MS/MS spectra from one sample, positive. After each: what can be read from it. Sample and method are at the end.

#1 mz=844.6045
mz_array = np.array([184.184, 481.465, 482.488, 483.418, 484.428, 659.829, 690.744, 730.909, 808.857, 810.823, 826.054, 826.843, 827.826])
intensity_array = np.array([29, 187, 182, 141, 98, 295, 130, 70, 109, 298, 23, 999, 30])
Tentative composition C46H87NO10P+. This scan alone may not settle the call. Much of the strong signal is not assigned to this ion. tR 44.6 min.

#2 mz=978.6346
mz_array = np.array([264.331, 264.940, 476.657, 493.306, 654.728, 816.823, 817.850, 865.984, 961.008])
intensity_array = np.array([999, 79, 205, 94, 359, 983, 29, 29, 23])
The ion is C50H92NO17+. This scan alone may not settle the call. Much of the strong signal is not assigned to this ion. tR 44.5 min.

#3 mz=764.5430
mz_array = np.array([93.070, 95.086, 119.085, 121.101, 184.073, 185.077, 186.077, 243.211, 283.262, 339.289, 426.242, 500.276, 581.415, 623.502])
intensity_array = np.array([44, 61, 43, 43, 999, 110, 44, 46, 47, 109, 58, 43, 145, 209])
Tentatively the lipid PS 34:0 (C40H78NO10P, [M+H]+). tR 44.5 min.
Peak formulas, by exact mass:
- 623.502 = C34H72O7P+
- 581.415 = C30H62O8P+
- 339.289 = C21H39O3+
- 283.262 = C18H35O2+
- 243.211 = C18H27+
- 184.073 = C5H15NO4P+
- 121.101 = C9H13+
- 119.085 = C9H11+
- 95.086 = C7H11+
- 93.070 = C7H9+

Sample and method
Source: Homo sapiens
MS platform: LTQ Orbitrap Velos
Material: primary human airway epithelial cells
Time: 24 h
Method: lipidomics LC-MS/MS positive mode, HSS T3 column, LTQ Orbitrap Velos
Treatment: icMERS-CoV infection
Study: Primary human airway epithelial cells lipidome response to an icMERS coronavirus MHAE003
